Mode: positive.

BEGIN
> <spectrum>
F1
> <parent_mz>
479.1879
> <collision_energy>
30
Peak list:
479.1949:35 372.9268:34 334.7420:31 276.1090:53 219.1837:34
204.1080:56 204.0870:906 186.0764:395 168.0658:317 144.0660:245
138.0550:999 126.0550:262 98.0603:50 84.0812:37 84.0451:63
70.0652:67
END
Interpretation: [M+H-H2O]+ of C19H32N2O13; probably (NAG)(NAM)-None, CC(=O)NC1C(OC2C(CO)OC(O)C(NC(C)=O)C2OC(C)C(=O)O)OC(CO)C(O)C1O or a near isomer. Likely class: Organooxygen compounds. tR 174 s.
Peak assignments: 70.0652: C4H8N+ | 84.0451: C4H6NO+ | 98.0603: C5H8NO+ | 126.0550: C6H8NO2+ | 138.0550: C7H8NO2+ | 144.0660: C6H10NO3+ | 168.0658: C8H10NO3+ | 186.0764: C8H12NO4+ | 204.0870: C8H14NO5+ | 276.1090: C11H18NO7+
Chance of each structure: 0.48 (NAG)(NAM)-None, CC(=O)NC1C(OC2C(CO)OC(O)C(NC(C)=O)C2OC(C)C(=O)O)OC(CO)C(O)C1O as [M+H-H2O]+ | 0.07 (NAG)(anNAM)-None, CC(=O)NC1C(OC2C3COC(O3)C(NC(C)=O)C2OC(C)C(=O)O)OC(CO)C(O)C1O as [M+H]+ | 0.07 beta-MurNAc-(1->4)-GlcpNAc, CC(=O)NC1C(O)OC(CO)C(OC2OC(CO)C(O)C(OC(C)C(=O)O)C2NC(C)=O)C1O as [M+H-H2O]+ | 0.03 CC(=O)NC1C(OC(=O)C(C)OC2C(O)C(CO)OC(O)C2NC(C)=O)OC(CO)C(O)C1O as [M+H-H2O]+ | 0.35 none of these

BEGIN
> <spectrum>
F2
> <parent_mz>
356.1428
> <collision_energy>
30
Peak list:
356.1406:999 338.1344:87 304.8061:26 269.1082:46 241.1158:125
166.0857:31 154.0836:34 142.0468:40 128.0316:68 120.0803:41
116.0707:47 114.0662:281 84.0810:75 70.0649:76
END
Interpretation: By mass alone: 120.0803 C8H10N+, 116.0707 C5H10NO2+, 114.0662 C4H8N3O+, 84.0810 C5H10N+, 70.0649 C4H8N+. Formula: undetermined. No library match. tR 172 s.

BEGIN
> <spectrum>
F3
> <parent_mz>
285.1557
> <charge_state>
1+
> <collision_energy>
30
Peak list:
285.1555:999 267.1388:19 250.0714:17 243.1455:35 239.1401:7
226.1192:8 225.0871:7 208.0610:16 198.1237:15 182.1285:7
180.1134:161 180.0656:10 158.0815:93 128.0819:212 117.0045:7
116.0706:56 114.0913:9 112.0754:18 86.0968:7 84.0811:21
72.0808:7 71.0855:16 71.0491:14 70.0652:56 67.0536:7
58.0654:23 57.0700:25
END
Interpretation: C12H21N4O4+; most likely C12H20N4O4 as [M+H]+. No structure assigned. Likely class: Carboxylic acids and derivatives. tR 173 s.
Peak assignments: 57.0700: C4H9+ | 58.0654: C3H8N+ | 70.0652: C4H8N+ | 71.0491: C4H7O+ | 71.0855: C5H11+ | 84.0811: C5H10N+ | 112.0754: C6H10NO+ | 114.0913: C6H12NO+ | 116.0706: C5H10NO2+ | 128.0819: C5H10N3O+ | 158.0815: C7H12NO3+ | 180.0656: C9H10NO3+ | 180.1134: C9H14N3O+ | 198.1237: C9H16N3O2+ (C3H5NO2 lost) | 243.1455: C10H19N4O3+ (C2H2O lost) | 285.1555: C12H21N4O4+ precursor

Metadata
Acquired on: Thermo Q Exactive Orbitrap
Run type: pooled QC
Sample metadata: chromatography: Reversed phase; Thermo Hypersil GOLD aQ (100 x 2.1mm,1.9um); material: Feces
Title: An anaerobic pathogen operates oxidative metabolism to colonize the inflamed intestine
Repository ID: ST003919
